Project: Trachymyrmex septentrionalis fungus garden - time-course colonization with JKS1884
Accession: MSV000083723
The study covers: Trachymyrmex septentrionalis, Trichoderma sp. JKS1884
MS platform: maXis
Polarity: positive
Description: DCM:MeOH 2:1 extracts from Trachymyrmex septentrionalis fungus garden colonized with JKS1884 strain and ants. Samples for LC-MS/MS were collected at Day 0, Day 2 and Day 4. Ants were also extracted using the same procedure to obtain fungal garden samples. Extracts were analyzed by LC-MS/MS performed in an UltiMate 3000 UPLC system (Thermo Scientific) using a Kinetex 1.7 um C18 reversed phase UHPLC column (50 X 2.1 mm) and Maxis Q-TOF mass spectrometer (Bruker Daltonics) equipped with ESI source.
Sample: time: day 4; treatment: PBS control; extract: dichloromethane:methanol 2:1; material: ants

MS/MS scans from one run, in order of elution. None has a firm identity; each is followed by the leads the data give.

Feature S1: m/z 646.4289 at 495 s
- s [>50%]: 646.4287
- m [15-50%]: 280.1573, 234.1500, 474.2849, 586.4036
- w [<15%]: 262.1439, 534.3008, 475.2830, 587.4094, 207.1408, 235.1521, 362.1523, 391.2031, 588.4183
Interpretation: Ion C35H61NNaO8+, likely [M+Na]+ of C35H61NO8; structure open. A better scan would help confirm this.

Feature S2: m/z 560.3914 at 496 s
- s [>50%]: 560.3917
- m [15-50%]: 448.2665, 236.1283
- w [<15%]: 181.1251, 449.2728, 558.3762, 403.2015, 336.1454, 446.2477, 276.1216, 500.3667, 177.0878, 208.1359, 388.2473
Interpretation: Ion C31H55NNaO6+, likely [M+Na]+ of C31H55NO6; structure open. A better scan would help confirm this.

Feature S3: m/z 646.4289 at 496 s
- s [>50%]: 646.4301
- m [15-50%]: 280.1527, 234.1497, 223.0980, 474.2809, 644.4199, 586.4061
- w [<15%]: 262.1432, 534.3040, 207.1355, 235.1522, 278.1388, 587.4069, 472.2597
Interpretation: Ion C35H61NNaO8+, likely [M+Na]+ of C35H61NO8; structure open. A better scan would help confirm this.

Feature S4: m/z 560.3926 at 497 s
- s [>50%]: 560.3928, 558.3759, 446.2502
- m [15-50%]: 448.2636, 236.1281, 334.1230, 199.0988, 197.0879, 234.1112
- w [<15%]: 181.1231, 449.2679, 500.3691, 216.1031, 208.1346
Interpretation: Tentative composition C31H55NNaO6+. A better scan would help confirm this.

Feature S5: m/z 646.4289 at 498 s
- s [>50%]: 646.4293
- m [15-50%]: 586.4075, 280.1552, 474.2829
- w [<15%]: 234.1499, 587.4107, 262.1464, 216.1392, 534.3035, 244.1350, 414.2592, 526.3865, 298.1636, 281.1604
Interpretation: Peaks explained: 586.4075 C33H57NNaO6+, 474.2829 C25H41NNaO6+, 234.1499 C14H20NO2+. Tentative composition C35H61NNaO8+.

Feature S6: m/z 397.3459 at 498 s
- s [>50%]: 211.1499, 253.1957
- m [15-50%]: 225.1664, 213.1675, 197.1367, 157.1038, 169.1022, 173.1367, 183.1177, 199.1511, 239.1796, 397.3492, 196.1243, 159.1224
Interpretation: Fragment formulas: 253.1957 C19H25+, 239.1796 C18H23+, 225.1664 C17H21+, 211.1499 C16H19+, 183.1177 C14H15+, 169.1022 C13H13+. Composition C28H45O+; not identified further. Some main peaks are unassigned, so the spectrum may be mixed.

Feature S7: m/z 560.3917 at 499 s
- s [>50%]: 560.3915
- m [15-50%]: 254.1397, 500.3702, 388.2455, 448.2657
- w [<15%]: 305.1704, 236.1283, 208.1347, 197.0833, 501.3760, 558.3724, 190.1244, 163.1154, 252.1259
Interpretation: Assigned ions: 500.3702 C29H51NNaO4+, 388.2455 C21H35NNaO4+, 254.1397 C13H20NO4+, 252.1259 C13H18NO4+, 208.1347 C12H18NO2+, 190.1244 C12H16NO+. Ion C31H55NNaO6+, likely [M+Na]+ of C31H55NO6; structure open.

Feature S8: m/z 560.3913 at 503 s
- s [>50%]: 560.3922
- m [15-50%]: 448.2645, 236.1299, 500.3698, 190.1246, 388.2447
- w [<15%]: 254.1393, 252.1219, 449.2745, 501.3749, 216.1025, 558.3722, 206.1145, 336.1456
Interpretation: Main product ions: 252.1219 C11H19NNaO4+, 236.1299 C13H18NO3+, 190.1246 C12H16NO+. Ion C31H55NNaO6+, likely [M+Na]+ of C31H55NO6; structure open.

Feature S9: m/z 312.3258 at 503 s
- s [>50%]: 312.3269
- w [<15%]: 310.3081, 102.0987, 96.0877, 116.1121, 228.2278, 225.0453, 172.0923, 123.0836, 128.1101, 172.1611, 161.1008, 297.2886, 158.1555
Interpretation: Tentative composition C20H42NO+. A better scan would help confirm this.

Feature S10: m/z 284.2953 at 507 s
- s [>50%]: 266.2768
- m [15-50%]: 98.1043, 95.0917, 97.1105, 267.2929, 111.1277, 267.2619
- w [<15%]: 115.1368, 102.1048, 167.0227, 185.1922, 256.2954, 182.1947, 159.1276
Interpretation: Composition C18H38NO+; not identified further. A better scan would help confirm this.

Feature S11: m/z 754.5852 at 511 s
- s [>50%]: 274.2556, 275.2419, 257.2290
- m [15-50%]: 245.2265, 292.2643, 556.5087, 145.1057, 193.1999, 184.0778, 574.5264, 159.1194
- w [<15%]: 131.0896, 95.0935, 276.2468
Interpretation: Main product ions: 274.2556 C19H32N+, 257.2290 C19H29+, 245.2265 C18H29+. Ion C43H80NO9+, likely [M+H]+ of C43H79NO9; structure open.

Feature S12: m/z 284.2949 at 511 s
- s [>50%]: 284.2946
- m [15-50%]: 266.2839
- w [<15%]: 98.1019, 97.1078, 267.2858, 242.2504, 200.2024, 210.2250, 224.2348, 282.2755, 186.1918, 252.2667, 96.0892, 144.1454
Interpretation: Peaks explained: 266.2839 C18H36N+, 242.2504 C15H32NO+, 200.2024 C12H26NO+. Ion C18H38NO+, likely [M+H]+ of C18H37NO; structure open.

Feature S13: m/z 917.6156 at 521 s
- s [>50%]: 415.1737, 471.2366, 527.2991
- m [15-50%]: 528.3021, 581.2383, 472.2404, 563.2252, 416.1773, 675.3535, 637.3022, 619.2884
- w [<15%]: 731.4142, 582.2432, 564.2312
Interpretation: Tentatively CC(C)(C)c1cc(CCC(=O)OCC(CO)(COC(=O)CCc2cc(C(C)(C)C)c(O)c(C(C)(C)C)c2)COC(=O)CCc2cc(C(C)(C)C)c(O)c(C(C)(C)C)c2)cc(C(C)(C)C)c1O (C56H84O10, [M+H]+). A better scan would help confirm this.
Possible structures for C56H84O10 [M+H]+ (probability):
CC(C)(C)c1cc(CCC(=O)OCC(CO)(COC(=O)CCc2cc(C(C)(C)C)c(O)c(C(C)(C)C)c2)COC(=O)CCc2cc(C(C)(C)C)c(O)c(C(C)(C)C)c2)cc(C(C)(C)C)c1O, p=0.67
something else, p=0.33

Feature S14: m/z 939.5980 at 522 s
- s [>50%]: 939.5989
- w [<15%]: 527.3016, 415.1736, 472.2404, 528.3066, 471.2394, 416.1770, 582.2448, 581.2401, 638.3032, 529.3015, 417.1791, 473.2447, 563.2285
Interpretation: Tentative composition C56H84NaO10+.
Possible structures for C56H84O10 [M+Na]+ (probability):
CC(C)(C)c1cc(CCC(=O)OCC(CO)(COC(=O)CCc2cc(C(C)(C)C)c(O)c(C(C)(C)C)c2)COC(=O)CCc2cc(C(C)(C)C)c(O)c(C(C)(C)C)c2)cc(C(C)(C)C)c1O, p=0.38
something else, p=0.62

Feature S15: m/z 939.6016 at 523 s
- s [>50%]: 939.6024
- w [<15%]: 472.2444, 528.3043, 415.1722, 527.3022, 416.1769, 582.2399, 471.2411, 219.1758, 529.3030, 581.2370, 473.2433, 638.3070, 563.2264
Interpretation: Fragments: 471.2411 C27H35O7+, 219.1758 C15H23O+. Tentative composition C56H84NaO10+.
Possible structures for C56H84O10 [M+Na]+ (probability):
CC(C)(C)c1cc(CCC(=O)OCC(CO)(COC(=O)CCc2cc(C(C)(C)C)c(O)c(C(C)(C)C)c2)COC(=O)CCc2cc(C(C)(C)C)c(O)c(C(C)(C)C)c2)cc(C(C)(C)C)c1O, p=0.38
something else, p=0.62

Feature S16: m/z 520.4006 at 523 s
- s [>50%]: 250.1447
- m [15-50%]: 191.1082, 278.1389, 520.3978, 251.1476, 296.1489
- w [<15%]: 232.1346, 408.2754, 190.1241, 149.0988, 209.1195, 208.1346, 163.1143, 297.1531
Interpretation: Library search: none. Tentative formulas, best first: C31H54NO5+ 0.37.

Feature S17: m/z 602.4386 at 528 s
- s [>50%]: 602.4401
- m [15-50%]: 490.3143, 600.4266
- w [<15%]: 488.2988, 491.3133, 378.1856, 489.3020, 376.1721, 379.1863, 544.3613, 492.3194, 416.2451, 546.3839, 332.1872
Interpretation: Tentative composition C34H61NNaO6+. A better scan would help confirm this.

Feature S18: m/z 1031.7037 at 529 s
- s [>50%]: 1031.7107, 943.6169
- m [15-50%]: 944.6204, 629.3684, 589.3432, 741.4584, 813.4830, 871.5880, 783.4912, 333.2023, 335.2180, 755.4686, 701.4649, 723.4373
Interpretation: Tentative composition C61H101NaO9P+. Another ion of the same compound would help confirm this.

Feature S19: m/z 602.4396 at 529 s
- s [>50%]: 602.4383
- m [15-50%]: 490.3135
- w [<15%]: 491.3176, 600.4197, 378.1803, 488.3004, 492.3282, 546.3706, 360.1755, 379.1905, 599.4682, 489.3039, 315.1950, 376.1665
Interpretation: Tentative composition C34H61NNaO6+. A better scan would help confirm this.

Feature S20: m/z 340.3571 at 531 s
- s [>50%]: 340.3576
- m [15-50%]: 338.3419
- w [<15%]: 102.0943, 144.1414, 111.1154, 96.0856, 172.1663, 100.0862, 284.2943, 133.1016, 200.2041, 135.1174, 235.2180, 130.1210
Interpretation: Tentative composition C22H46NO+.

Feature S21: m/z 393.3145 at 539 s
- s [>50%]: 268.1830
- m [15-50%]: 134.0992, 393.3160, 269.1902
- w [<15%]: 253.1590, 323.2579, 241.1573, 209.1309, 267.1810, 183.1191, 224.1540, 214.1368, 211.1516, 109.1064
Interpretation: Tentative composition C28H41O+. A better scan would help confirm this.
Possible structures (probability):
Ergosterol peroxide, CC(C)C(C)C=CC(C)C1CCC2C1(C)CCC1C23C=CC2(CC(O)CCC12C)OO3 as [M+H-2H2O]+, p=0.19
Ergosta-4,6,8(14),22-tetraen-3-one, CC(C)C(C)C=CC(C)C1CCC2=C3C=CC4=CC(=O)CCC4(C)C3CCC21C as [M+H]+, p=0.13
C=C1C(=CC=C2CCCC3(C)C2CCC3C(C)C=CC=CC=O)CC(C)CC1C as [M+H]+, p=0.08
CC(C)C(C)C=CC(C)C1CCC2C3C=CC4=CC(=O)CCC4(C)C3=CCC12C as [M+H]+, p=0.04
something else, p=0.56

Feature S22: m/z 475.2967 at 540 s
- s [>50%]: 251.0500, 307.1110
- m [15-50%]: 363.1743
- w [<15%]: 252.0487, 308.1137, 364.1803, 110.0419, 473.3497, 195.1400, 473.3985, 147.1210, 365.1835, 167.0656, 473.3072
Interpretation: Fragment formulas: 363.1743 C20H28O4P+, 307.1110 C16H20O4P+. Ion C28H44O4P+, likely [M+H]+ of C28H43O4P; structure open.

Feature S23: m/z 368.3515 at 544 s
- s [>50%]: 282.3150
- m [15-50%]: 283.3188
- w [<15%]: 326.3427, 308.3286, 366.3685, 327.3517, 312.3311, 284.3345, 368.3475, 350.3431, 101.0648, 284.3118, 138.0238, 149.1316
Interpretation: Composition C23H46NO2+; not identified further. A better scan would help confirm this.

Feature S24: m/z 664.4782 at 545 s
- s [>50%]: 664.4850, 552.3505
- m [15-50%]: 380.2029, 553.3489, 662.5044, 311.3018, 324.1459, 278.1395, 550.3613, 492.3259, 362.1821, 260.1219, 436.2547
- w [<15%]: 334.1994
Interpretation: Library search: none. Formula: undetermined.

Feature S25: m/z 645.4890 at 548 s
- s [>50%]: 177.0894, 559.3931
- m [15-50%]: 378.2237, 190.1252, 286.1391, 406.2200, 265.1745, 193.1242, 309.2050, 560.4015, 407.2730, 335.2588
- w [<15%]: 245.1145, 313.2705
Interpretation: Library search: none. Formula: undetermined.

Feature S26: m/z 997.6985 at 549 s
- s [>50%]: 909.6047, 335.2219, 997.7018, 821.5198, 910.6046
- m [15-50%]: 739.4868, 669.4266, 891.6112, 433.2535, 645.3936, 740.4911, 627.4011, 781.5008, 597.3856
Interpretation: Tentative composition C61H99NaO7P+. Another ion of the same compound would help confirm this.

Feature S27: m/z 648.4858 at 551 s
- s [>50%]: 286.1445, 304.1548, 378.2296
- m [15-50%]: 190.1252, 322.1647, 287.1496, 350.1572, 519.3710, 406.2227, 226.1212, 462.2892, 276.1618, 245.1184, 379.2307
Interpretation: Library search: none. Tentative formulas, best first: C38H66NO7+ 0.13.

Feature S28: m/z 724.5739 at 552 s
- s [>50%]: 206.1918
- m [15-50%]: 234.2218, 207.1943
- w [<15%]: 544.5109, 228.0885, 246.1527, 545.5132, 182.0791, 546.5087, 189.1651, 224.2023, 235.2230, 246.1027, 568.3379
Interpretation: A weak lead: HexCer 36:3;O2, C42H77NO8, [M+H]+.

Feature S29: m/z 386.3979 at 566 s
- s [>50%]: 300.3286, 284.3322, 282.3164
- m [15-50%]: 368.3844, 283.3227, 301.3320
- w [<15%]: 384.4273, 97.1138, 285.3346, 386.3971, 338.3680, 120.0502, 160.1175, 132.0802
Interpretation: Tentative composition C24H52NO2+. Another ion of the same compound would help confirm this.
